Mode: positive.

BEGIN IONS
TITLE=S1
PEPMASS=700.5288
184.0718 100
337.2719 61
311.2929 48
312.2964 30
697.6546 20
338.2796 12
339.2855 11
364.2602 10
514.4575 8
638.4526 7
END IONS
Ion formula probably C39H75NO7P+. It comes off at 9.1 min.

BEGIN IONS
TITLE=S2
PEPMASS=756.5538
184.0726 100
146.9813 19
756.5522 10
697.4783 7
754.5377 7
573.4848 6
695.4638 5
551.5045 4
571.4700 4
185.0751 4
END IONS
Likely formula C42H78NO8P ([M+H]+, ion C42H79NO8P+). (p = 0.87). It comes off at 9.1 min.
Assigned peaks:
756.5522 = precursor
697.4783 = C39H70O8P+ loss of C3H9N
571.4700 = C37H63O4+
551.5045 = C35H67O4+

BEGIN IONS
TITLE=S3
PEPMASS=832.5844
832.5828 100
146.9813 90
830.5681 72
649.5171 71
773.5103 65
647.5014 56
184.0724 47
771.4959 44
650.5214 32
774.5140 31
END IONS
Ion formula probably C48H83NO8P+. A better scan would help confirm this. (p = 0.89). It comes off at 9.1 min.
Assigned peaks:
832.5828 = precursor
773.5103 = C45H74O8P+ loss of C3H9N

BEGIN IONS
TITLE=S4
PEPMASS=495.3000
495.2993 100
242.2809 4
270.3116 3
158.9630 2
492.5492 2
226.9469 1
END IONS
Composition C29H45NaO3P+; not identified further. This ion alone may not settle the call. It comes off at 9.2 min.

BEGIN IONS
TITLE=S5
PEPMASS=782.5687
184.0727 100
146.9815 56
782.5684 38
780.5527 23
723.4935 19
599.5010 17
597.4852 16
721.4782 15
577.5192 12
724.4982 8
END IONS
Ion formula probably C44H81NO8P+. Class: Glycerophospholipids. (p = 0.70). It comes off at 9.4 min.
Assigned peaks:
782.5684 = precursor
723.4935 = C41H72O8P+ loss of C3H9N
599.5010 = C39H67O4+
577.5192 = C37H69O4+

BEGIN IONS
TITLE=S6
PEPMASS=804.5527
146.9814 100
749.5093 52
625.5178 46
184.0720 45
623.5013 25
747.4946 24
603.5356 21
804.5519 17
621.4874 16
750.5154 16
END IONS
Ion formula probably C46H79NO8P+. A better scan would help confirm this. It comes off at 9.6 min.

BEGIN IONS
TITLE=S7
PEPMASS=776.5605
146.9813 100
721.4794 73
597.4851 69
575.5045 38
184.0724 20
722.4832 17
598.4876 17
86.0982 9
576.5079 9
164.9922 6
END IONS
Ion formula probably C45H79NO7P+. This ion alone may not settle the call. Much of the strong signal is not assigned to this ion. It comes off at 9.6 min.

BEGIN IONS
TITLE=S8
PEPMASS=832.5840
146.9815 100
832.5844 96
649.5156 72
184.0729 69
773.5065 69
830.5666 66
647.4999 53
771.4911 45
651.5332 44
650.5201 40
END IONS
Ion formula probably C48H83NO8P+. A better scan would help confirm this. (p = 0.89). It comes off at 9.7 min.
Assigned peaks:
832.5844 = precursor
649.5156 = C36H74O7P+
647.4999 = C36H72O7P+

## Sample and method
Sample origin: Mus musculus
Acquired on: impact
Preparation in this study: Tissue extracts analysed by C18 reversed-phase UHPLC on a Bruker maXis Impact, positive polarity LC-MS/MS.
Run details: method: C18 RP-UHPLC positive maXis Impact; material: cervix; treatment: GBS colonization
Keywords: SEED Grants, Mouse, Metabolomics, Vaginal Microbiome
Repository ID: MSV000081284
